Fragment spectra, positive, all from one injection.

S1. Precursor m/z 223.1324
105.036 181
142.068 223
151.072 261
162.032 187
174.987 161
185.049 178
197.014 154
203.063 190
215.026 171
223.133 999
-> Best ion formula, uncertain: C13H19O3+. A better scan would help confirm this. Some main peaks are unassigned, so the spectrum may be mixed. Retention time: 203 s.

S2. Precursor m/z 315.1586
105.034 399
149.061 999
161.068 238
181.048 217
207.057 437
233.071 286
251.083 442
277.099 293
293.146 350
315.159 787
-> Best ion formula, uncertain: C19H23O4+. Some main peaks are unassigned, so the spectrum may be mixed. Retention time: 203 s.

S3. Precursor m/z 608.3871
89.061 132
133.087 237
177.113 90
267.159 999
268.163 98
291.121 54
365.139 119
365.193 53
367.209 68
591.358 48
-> Tentatively HO-PEG13-OH, OCCOCCOCCOCCOCCOCCOCCOCCOCCOCCOCCOCCOCCO (C26H54O14, [M+NH4]+). Estimated probability 0.68. Retention time: 204 s.
Ranked candidates for C26H54O14 [M+NH4]+: HO-PEG13-OH, OCCOCCOCCOCCOCCOCCOCCOCCOCCOCCOCCOCCOCCO: 0.68; something else: 0.32
Assigned peaks: 89.061 C4H9O2+; 133.087 C6H13O3+; 177.113 C8H17O4+; 267.159 C15H23O4+; 591.358 C26H55O14+ (NH3 lost)

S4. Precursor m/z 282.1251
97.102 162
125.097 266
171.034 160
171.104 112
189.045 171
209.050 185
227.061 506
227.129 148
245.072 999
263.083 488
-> By mass alone: 97.102 C7H13+. Formula candidates: C16H16N3O2+ (score 0.14, explains 46%). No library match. Retention time: 206 s.

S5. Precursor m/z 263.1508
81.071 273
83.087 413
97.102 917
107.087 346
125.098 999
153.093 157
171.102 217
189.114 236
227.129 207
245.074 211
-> Tentatively the lipid MG 9:1;O2 (C12H22O6, [M+H]+). A better scan would help confirm this. Estimated probability 0.62. Retention time: 207 s.
Assigned peaks: 81.071 C6H9+; 83.087 C6H11+; 97.102 C7H13+; 107.087 C8H11+; 125.098 C8H13O+; 153.093 C9H13O2+; 171.102 C9H15O3+ (C3H8O3 lost); 189.114 C9H17O4+ (C3H6O2 lost); 227.129 C12H19O4+ (2 H2O lost)

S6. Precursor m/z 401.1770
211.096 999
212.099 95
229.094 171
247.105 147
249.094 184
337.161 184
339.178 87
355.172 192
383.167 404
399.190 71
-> Precursor loses H2O to 383.167, CH2O2 to 355.172, CH2O2 + H2O to 337.161. Formula candidates: C18H29N2O6S+ (score 0.11, explains 93%). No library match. Retention time: 211 s.

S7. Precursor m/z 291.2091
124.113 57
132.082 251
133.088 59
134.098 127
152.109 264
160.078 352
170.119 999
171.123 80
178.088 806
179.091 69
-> Best ion formula, uncertain: C17H27N2O2+. A better scan would help confirm this. Estimated probability 0.73. Retention time: 214 s.
Assigned peaks: 124.113 C8H14N+; 132.082 C9H10N+; 134.098 C9H12N+; 152.109 C9H14NO+; 160.078 C10H10NO+; 170.119 C9H16NO2+; 178.088 C10H12NO2+

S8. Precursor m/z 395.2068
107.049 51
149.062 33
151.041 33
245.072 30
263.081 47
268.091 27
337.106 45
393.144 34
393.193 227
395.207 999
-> Composition C19H32NaO7+; not identified further. Another ion of the same compound would help confirm this. Retention time: 214 s.

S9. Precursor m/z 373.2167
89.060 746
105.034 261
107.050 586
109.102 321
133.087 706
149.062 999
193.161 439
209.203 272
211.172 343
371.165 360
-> By mass alone: 89.060 C4H9O2+. Possible markers: 89.060 (polyethylene glycol unit). No confident formula. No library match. Retention time: 216 s.

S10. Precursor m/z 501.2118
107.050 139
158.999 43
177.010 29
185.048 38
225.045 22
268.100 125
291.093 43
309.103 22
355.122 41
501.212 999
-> Likely calcium adduct ion: CaC18H39NO12+. Estimated probability 0.57. Retention time: 216 s.

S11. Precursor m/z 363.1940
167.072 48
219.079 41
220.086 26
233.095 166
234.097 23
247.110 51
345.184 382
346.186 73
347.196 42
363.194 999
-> Best ion formula, uncertain: C19H27N2O5+. Estimated probability 0.51. Retention time: 217 s.
Assigned peaks: 167.072 C9H11O3+; 345.184 C19H25N2O4+ (H2O lost); 363.194 C19H27N2O5+ precursor

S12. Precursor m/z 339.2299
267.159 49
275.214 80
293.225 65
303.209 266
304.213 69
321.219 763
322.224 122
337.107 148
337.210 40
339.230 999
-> Likely formula C18H30N2O4 ([M+H]+, ion C18H31N2O4+). Estimated probability 0.85. Retention time: 218 s.
Assigned peaks: 267.159 C15H23O4+ (C3H8N2 lost); 275.214 C17H27N2O+ (CH2O2 + H2O lost); 293.225 C17H29N2O2+ (CH2O2 lost); 303.209 C18H27N2O2+ (2 H2O lost); 321.219 C18H29N2O3+ (H2O lost); 339.230 C18H31N2O4+ precursor

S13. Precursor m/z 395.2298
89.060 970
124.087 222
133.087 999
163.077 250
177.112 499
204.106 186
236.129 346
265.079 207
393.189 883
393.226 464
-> By mass alone: 89.060 C4H9O2+. Possible markers: 89.060 (polyethylene glycol unit). No confident formula. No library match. Retention time: 219 s.

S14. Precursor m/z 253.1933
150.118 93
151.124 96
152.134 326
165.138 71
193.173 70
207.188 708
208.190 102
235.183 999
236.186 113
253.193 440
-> Precursor loses H2O to 235.183, CH2O2 to 207.188. No confident formula. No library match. Retention time: 219 s.

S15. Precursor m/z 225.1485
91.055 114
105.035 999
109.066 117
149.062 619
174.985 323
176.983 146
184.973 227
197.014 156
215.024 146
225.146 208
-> Composition C13H21O3+; not identified further. A better scan would help confirm this. Some main peaks are unassigned, so the spectrum may be mixed. Retention time: 220 s.

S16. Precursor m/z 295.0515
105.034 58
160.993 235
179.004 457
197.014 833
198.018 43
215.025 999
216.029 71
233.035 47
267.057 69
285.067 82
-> Likely metal adduct ion. Estimated probability 0.59. Retention time: 221 s.

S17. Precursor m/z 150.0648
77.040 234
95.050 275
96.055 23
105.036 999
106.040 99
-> Best ion formula, uncertain: C7H8N3O+. A better scan would help confirm this. Some main peaks are unassigned, so the spectrum may be mixed. Retention time: 222 s.

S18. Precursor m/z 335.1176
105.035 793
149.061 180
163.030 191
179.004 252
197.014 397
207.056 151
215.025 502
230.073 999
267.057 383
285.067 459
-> Precursor loses C5H8 to 267.057. Formula candidates: C15H19N4O3S+ (score 0.48, explains 98%). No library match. Retention time: 222 s.

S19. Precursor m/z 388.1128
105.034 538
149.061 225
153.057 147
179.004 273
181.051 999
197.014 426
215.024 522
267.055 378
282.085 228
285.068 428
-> No confident formula. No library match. Retention time: 223 s.

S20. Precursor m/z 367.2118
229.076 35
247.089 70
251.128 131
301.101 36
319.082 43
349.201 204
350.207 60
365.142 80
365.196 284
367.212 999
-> Best ion formula, uncertain: C18H32NaO6+. A better scan would help confirm this. Retention time: 227 s.

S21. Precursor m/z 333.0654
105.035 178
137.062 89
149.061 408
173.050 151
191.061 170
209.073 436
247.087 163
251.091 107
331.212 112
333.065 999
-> Likely inorganic or metal-containing ion. A better scan would help confirm this. Estimated probability 0.68. Retention time: 230 s.

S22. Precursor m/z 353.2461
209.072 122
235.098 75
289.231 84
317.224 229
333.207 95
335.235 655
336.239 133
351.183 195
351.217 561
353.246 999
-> Likely formula C19H32N2O4 ([M+H]+, ion C19H33N2O4+). Retention time: 230 s.

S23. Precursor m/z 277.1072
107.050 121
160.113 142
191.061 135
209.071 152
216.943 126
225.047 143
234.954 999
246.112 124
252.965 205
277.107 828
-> Likely inorganic or metal-containing ion. A better scan would help confirm this. Estimated probability 0.72. Retention time: 235 s.

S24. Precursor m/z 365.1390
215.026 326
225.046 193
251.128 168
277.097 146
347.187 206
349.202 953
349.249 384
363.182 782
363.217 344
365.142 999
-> Best ion formula, uncertain: C20H22NaO5+. Another ion of the same compound would help confirm this. Retention time: 235 s.

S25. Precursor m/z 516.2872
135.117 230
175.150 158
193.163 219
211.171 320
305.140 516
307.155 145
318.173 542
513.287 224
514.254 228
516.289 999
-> No confident formula. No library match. Retention time: 236 s.

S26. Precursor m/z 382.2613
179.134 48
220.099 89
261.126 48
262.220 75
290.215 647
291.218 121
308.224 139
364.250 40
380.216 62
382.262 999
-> Likely formula C21H35NO5 ([M+H]+, ion C21H36NO5+). Estimated probability 0.84. Retention time: 244 s.
Assigned peaks: 262.220 C17H28NO+; 290.215 C18H28NO2+ (C3H8O3 lost); 308.224 C18H30NO3+ (C3H6O2 lost); 364.250 C21H34NO4+ (H2O lost); 382.262 C21H36NO5+ precursor

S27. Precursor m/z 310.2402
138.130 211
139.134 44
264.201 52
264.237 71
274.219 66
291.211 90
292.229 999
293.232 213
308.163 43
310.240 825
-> Composition C18H32NO3+; not identified further. A better scan would help confirm this. Estimated probability 0.90. Retention time: 244 s.
Assigned peaks: 138.130 C9H16N+; 274.219 C18H28NO+ (2 H2O lost); 292.229 C18H30NO2+ (H2O lost); 310.240 C18H32NO3+ precursor

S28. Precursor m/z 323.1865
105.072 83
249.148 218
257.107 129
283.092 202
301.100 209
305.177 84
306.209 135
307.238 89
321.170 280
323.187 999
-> Best ion formula, uncertain: C16H28NaO5+. A better scan would help confirm this. Retention time: 247 s.

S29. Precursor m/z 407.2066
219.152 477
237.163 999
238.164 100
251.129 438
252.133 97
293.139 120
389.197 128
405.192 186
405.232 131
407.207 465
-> Likely formula C20H32O7 ([M+Na]+, ion C20H32NaO7+). A better scan would help confirm this. Estimated probability 0.73. Retention time: 247 s.
Assigned peaks: 251.129 C14H19O4+; 389.197 C20H30NaO6+ (H2O lost); 407.207 C20H32NaO7+ precursor

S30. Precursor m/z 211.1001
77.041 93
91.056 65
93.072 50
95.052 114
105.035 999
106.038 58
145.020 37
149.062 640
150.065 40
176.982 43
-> By mass alone: 93.072 C7H9+. Formula candidates: C8H19O4S+ (score 0.20, explains 51%). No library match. Retention time: 247 s.

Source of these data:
Species: Homo sapiens
MS platform: impact
This injection: material: feces; clinical group: type 1 diabetes; extract: methanol-water (1:1); method: C18 reverse phase, positive ESI, Bruker Maxis Impact
Dataset: SEED Grants - - Fecal
MassIVE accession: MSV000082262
